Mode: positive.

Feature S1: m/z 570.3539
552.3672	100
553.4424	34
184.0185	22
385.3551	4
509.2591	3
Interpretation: Tentative composition C30H53NO7P+. This scan alone may not settle the call. Some main peaks are unassigned, so the spectrum may be mixed. RT = 844 s

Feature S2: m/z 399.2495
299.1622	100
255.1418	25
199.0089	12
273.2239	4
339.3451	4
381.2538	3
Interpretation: Likely Tri(butoxyethyl)phosphate, CCCCOCCOP(=O)(OCCOCCCC)OCCOCCCC (C18H39O7P, [M+H]+). Class: Organic phosphoric acids and derivatives. This scan alone may not settle the call. RT = 854 s.
Peak assignments: 299.1622: C12H28O6P+
Ranked candidates for C18H39O7P [M+H]+: Tri(butoxyethyl)phosphate, CCCCOCCOP(=O)(OCCOCCCC)OCCOCCCC 85%; not listed 15%

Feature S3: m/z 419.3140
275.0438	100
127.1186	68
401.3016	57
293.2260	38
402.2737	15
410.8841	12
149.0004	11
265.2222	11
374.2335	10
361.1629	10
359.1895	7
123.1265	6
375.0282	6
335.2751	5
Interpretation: Tentative composition C26H43O4+. Some main peaks are unassigned, so the spectrum may be mixed. RT = 857 s

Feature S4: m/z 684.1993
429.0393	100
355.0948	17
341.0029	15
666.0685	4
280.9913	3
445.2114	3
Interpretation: Likely siloxane background ion. This scan alone may not settle the call. RT = 866 s

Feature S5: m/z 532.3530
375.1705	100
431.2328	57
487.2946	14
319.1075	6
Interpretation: Precursor loses C2H7N to 487.2946. Tentative formulas, best first: C31H51NO4P+ (score 0.30, explains 100%). RT = 871 s

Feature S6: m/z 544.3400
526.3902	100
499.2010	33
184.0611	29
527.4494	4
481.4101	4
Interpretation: Ion formula C28H51NO7P+; adduct and structure open. This scan alone may not settle the call. Some main peaks are unassigned, so the spectrum may be mixed. RT = 873 s

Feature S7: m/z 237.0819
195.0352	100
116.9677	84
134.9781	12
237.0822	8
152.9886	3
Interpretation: Reads as calcium adduct ion (CaC8H21O3S+). RT = 878 s

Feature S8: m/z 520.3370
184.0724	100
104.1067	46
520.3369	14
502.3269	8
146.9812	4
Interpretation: Ion C26H51NO7P+, likely [M+H]+ of C26H50NO7P; structure open. Class: Glycerophospholipids. RT = 879 s.
Peak assignments: 104.1067: C5H14NO+; 184.0724: C5H15NO4P+; 502.3269: C26H49NO6P+ loss of H2O; 520.3369: C26H51NO7P+ precursor

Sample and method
Sample origin: Mus musculus
Mass spectrometer: LTQ Orbitrap Velos
Run details: time: 4 days; method: lipidomics LC-MS/MS positive mode, LTQ Orbitrap Velos; material: lung
Study: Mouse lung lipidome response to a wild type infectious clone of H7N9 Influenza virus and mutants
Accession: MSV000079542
